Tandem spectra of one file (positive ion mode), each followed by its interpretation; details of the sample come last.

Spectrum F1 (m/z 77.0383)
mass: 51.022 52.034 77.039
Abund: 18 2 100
label: [C4H3+ (loss of C2H2)] - [C6H5+ precursor]
Interpretation: Tentative composition C6H5+. It comes off at 342 s.

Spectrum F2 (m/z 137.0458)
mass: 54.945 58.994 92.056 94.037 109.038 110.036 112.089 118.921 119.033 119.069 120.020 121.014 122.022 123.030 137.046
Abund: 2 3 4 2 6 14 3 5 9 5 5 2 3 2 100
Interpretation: Ion formula C5H5N4O+; adduct and structure open. It comes off at 331 s.

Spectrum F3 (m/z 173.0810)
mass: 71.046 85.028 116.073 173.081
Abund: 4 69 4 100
label: - [C4H5O2+ (loss of C4H8O2)] - [C8H13O4+ precursor]
Interpretation: Likely formula C8H12O4 ([M+H]+, ion C8H13O4+). It comes off at 399 s.
Candidates for C8H12O4 [M+H]+, with the chance of each: 11% (5-oxooxolan-3-yl) 2-methylpropanoate, CC(C)C(=O)OC1COC(=O)C1; 6% (2-oxooxolan-3-yl) 2-methylpropanoate, CC(C)C(=O)OC1CCOC1=O; 83% none of these

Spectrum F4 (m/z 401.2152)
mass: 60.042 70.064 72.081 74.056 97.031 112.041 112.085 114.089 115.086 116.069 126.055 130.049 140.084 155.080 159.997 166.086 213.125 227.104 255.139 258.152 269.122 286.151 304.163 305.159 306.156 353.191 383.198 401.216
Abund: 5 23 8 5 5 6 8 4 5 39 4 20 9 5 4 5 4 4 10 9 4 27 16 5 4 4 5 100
label: - [C4H8N+] [C4H10N+] - - - - - [C5H11N2O+] - [C6H8NO2+] [C5H8NO3+] - [C7H11N2O2+] - [C9H12NO2+] [C13H15N3+•] [C13H13N3O+•] - - [C6H17N6O6+] [C11H20N5O4+] - [C15H21N4O3+ (loss of CH8N2O3)] [C14H20N5O3+ (loss of C2H9NO3)] [C15H25N6O4+ (loss of CH4O2)] - [C16H29N6O6+ precursor]
Interpretation: Likely formula C16H28N6O6 ([M+H]+, ion C16H29N6O6+). Class: Polypeptides. This scan alone may not settle the call. It comes off at 363 s.

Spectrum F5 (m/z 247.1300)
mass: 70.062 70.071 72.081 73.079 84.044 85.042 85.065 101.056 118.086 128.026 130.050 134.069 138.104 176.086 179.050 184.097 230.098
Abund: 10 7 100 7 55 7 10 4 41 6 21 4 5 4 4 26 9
label: - - [C4H10N+] - [C4H6NO+] - [C5H9O+] - [C5H12NO2+] - [C5H8NO3+] - - - - [C9H14NO3+ (loss of CH5NO2)] -
Interpretation: [M+H]+ of C10H18N2O5; best candidate, uncertain: gamma-glutamylvaline, CC(C)C(NC(=O)CCC(N)C(=O)O)C(=O)O. Class: Carboxylic acids and derivatives. It comes off at 335 s.
Candidates for C10H18N2O5 [M+H]+, with the chance of each: 68% gamma-glutamylvaline, CC(C)C(NC(=O)CCC(N)C(=O)O)C(=O)O; 4% 2-amino-5-[[(1S)-1-carboxybutyl]amino]-5-oxopentanoic acid, CCCC(NC(=O)CCC(N)C(=O)O)C(=O)O; 28% none of these

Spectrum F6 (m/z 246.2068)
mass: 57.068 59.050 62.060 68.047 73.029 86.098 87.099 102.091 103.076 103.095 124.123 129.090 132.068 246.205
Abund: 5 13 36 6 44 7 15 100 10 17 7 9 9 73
label: - [C3H7O+] [C2H8NO+] - [C3H5O2+] - - [C5H12NO+] [C5H11O2+] - - [C7H13O2+] - [C13H28NO3+ precursor]
Interpretation: [M+H]+ of C13H27NO3; best candidate, uncertain: CC1(C)CC(OCCO)CC(C)(C)N1CCO. It comes off at 322 s.
Candidates for C13H27NO3 [M+H]+, with the chance of each: 70% CC1(C)CC(OCCO)CC(C)(C)N1CCO; 3% 1,3-bis(2-hydroxyethyl)-2,2,6,6-tetramethylpiperidin-4-ol, CC1(C)CC(O)C(CCO)C(C)(C)N1CCO; 27% none of these

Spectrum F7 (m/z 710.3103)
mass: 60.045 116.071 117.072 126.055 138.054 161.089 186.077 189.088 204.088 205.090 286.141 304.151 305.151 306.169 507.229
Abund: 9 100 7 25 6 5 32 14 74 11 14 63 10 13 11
label: [C2H6NO+] [C5H10NO2+] - [C6H8NO2+] [C7H8NO2+] - [C9H8N5+] [C7H13N2O4+] - - - [C12H22N3O6+] - [C17H24NO4+] [C20H35N4O11+]
Interpretation: Likely formula C28H47N5O16 ([M+H]+, ion C28H48N5O16+). It comes off at 335 s.

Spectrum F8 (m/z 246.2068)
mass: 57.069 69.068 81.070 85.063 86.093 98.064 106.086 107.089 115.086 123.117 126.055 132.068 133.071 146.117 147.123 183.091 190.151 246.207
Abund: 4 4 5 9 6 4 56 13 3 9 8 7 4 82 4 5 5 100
label: [C4H9+] - [C6H9+] - - - [C4H12NO2+] - - [C9H15+] - - - [C7H16NO2+] - - - [C13H28NO3+ precursor]
Interpretation: Likely formula C13H27NO3 ([M+H]+, ion C13H28NO3+). This scan alone may not settle the call. It comes off at 352 s.

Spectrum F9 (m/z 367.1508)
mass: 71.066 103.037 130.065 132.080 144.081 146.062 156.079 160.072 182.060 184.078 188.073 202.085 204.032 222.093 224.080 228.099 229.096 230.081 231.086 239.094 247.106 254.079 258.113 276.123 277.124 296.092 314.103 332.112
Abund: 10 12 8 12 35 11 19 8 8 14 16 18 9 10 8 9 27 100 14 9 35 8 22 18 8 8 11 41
label: - - [C9H8N+] [C9H10N+] [C10H10N+] - - - [C12H8NO+] - - [C12H12NO2+] - - - - [C13H13N2O2+] [C13H12NO3+] - - [C13H15N2O3+] - [C15H16NO3+] [C15H18NO4+ (loss of C2H5NO3)] - [C17H14NO4+ (loss of H9NO3)] [C17H16NO5+ (loss of 2 H2O + NH3)] [C17H18NO6+ (loss of H2O + NH3)]
Interpretation: Likely 1-beta-D-Glucopyranosyl-L-tryptophan, NC(Cc1cn(C2OC(CO)C(O)C(O)C2O)c2ccccc12)C(=O)O or a close isomer (C17H22N2O7, [M+H]+). It comes off at 347 s.
Candidates for C17H22N2O7 [M+H]+, with the chance of each: 30% Tryptophan 2-C-mannoside, NC(Cc1c(C2OC(CO)C(O)C(O)C2O)[nH]c2ccccc12)C(=O)O; 12% O=C(O)C1Cc2c([nH]c3ccccc23)C(C(O)C(O)C(O)C(O)CO)N1; 10% 1-beta-D-Glucopyranosyl-L-tryptophan, NC(Cc1cn(C2OC(CO)C(O)C(O)C2O)c2ccccc12)C(=O)O; 48% none of these

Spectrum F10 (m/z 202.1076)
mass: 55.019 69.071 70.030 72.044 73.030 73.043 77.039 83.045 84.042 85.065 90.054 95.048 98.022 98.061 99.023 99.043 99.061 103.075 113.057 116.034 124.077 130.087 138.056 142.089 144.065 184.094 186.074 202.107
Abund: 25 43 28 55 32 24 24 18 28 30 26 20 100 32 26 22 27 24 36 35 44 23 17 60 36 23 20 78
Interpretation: [M+H-H2O]+ of C9H17NO5, probably pantothenic acid, CC(C)(CO)C(O)C(=O)NCCC(=O)O. It comes off at 395 s.

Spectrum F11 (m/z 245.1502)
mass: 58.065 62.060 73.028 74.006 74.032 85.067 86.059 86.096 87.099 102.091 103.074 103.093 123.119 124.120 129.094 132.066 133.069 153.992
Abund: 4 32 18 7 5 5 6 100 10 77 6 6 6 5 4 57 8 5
label: [C3H8N+] [C2H8NO+] [C3H5O2+] - - - [C4H8NO+] [C5H12N+] - [C5H12NO+] - - - - - - - -
Interpretation: Likely formula C11H20N2O4 ([M+H]+, ion C11H21N2O4+). Class: Carboxylic acids and derivatives. This scan alone may not settle the call. It comes off at 327 s.
Candidates for C11H20N2O4 [M+H]+, with the chance of each: 29% CC(C)CC(N)C(=O)N1CC(O)CC1C(=O)O; 18% isoleucyl-hydroxyproline, CCC(C)C(N)C(=O)N1CC(O)CC1C(=O)O; 7% 4-(2-amino-3-methylpentanoyl)morpholine-3-carboxylic acid, CCC(C)C(N)C(=O)N1CCOCC1C(=O)O; 46% none of these

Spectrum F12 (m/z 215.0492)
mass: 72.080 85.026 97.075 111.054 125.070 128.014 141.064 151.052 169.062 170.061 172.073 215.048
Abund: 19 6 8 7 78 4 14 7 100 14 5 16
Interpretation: Tentative composition C8H11N2O3S+. The call may need more than this one scan. It comes off at 305 s.

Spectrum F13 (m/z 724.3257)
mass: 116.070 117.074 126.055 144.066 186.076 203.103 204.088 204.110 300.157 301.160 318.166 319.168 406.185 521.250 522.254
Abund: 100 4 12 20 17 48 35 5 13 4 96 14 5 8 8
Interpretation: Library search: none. No confident formula. Fragments with one fitting formula: 144.066 C6H10NO3+, 126.055 C6H8NO2+, 116.070 C5H10NO2+. It comes off at 335 s.

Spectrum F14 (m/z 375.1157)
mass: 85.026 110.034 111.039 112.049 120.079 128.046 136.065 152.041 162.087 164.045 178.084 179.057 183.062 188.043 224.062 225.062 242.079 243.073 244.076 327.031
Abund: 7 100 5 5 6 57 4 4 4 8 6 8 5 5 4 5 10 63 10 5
label: - - - - [C8H10N+] [C4H6N3O2+] - - [C5H12N3O3+] [C7H6N3O2+] - [C7H7N4O2+] [C4H11N2O6+] - - [C8H9N4O4+] - [C8H11N4O5+] - -
Interpretation: Ion formula C13H19N4O9+; adduct and structure open. Class: Purine nucleosides. It comes off at 306 s.

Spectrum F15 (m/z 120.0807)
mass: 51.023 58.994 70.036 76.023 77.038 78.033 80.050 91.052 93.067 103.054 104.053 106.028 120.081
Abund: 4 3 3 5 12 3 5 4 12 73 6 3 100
label: [C4H3+ (loss of C4H7N)] - - - [C6H5+ (loss of C2H5N)] - [C5H6N+ (loss of C3H4)] - - [C8H7+ (loss of NH3)] - - [C8H10N+ precursor]
Interpretation: Tentative composition C8H10N+. May be an in-source fragment. It comes off at 337 s.

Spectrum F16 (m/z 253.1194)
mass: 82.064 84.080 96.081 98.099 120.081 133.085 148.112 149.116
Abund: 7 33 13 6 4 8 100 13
label: [C5H8N+] [C5H10N+] [C6H10N+] - [C8H10N+] [C6H13O3+] [C10H14N+] -
Interpretation: Tentative composition C12H17N2O4+. It comes off at 412 s.

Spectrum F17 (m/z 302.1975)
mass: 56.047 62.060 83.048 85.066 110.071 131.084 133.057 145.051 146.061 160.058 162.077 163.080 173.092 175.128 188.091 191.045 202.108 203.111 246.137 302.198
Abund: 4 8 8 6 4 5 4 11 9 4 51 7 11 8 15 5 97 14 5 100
label: - [C2H8NO+] - - - - - [C9H7NO+•] - - - - - - [C8H14NO4+] - [C9H16NO4+] - - [C15H28NO5+ precursor]
Interpretation: [M+H]+ of C15H27NO5; best candidate, uncertain: CC1(C)CC(O)CC(C)(C)N1CCOC(=O)CCC(=O)O. This scan alone may not settle the call. It comes off at 393 s.
Candidates for C15H27NO5 [M+H]+, with the chance of each: 69% CC1(C)CC(O)CC(C)(C)N1CCOC(=O)CCC(=O)O; 31% none of these

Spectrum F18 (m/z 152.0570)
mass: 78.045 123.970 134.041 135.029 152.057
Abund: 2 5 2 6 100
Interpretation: Tentative composition C5H6N5O+. This scan alone may not settle the call. It comes off at 377 s.

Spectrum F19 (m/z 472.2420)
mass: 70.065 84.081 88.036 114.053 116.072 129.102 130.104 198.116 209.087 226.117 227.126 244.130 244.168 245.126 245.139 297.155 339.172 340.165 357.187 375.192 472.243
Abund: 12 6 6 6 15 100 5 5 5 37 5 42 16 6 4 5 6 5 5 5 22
label: [C4H8N+] [C5H10N+] - - - [C6H13N2O+] - - [C5H13N4O5+] [C10H16N3O3+] [C12H19O4+] [C10H18N3O4+] - - - - - [C19H22N3O3+] - - [C20H34N5O8+ precursor]
Interpretation: [M+H]+ of C20H33N5O8; a weak lead is CC(=O)NC(C)C(=O)NC(CC(=O)O)C(=O)NC(CCCCN)C(=O)N1CCCC1C(=O)O or something close to it. Class: Carboxylic acids and derivatives. It comes off at 382 s.
Candidates for C20H33N5O8 [M+H]+, with the chance of each: 52% CC(=O)NC(C)C(=O)NC(CC(=O)O)C(=O)NC(CCCCN)C(=O)N1CCCC1C(=O)O; 48% none of these

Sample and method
Organism or sample type: Homo sapiens
Instrument: 6545 Q-TOF LC/MS
Strain: A549
Material: lung cancer cell lysate
Title: Metabolomics Workbench ST001610 - GNPS Control (DMSO 0.1%; v/v) and 10 uM DRB18 treated A549 lung cancer cells in vitro for 48 hours
